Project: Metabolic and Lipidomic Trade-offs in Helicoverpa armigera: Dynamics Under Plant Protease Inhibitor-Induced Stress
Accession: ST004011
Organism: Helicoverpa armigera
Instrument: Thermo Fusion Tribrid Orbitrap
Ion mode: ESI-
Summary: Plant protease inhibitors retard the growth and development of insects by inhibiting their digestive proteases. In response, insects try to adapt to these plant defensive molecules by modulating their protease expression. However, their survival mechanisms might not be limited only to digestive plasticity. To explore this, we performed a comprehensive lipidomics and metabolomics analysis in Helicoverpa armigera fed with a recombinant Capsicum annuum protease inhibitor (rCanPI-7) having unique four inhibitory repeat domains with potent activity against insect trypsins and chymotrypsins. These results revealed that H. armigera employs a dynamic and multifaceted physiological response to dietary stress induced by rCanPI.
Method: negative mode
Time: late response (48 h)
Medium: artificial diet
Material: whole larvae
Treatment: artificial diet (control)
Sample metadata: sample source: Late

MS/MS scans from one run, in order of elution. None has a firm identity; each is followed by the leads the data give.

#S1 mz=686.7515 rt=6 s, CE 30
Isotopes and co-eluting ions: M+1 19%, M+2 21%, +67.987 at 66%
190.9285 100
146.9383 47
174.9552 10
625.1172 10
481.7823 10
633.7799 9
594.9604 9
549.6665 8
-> Likely inorganic or metal-containing ion. A better scan would help confirm this.

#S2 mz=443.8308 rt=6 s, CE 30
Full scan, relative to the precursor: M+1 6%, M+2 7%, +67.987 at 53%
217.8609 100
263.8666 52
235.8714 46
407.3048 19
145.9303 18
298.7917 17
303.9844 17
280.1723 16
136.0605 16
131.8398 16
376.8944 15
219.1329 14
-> Likely inorganic or metal-containing ion.

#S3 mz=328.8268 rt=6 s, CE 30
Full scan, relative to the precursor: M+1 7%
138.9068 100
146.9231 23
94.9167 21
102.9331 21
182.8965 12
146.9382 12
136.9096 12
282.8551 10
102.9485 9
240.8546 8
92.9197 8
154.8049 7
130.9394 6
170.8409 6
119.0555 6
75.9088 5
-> Likely inorganic or metal-containing ion.

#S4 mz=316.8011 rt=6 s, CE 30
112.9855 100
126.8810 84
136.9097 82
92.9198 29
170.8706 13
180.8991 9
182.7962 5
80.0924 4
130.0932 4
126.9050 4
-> Likely inorganic or metal-containing ion. The spectrum may be mixed.

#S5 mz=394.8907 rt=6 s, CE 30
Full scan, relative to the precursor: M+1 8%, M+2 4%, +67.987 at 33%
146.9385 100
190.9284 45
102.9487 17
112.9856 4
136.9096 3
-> Likely inorganic or metal-containing ion.

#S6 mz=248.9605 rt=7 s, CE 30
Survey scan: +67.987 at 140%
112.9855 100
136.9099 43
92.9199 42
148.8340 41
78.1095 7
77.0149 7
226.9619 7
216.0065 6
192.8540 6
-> Likely inorganic or metal-containing ion.

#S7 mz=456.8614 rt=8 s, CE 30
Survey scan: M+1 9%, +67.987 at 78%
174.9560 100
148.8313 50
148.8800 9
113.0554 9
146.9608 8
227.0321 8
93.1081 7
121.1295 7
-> Likely inorganic or metal-containing ion.

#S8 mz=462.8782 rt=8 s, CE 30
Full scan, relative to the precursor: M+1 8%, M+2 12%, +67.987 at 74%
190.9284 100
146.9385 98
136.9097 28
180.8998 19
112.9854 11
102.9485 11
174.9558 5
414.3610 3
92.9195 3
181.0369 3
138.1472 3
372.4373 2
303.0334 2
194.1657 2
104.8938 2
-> Likely inorganic or metal-containing ion.
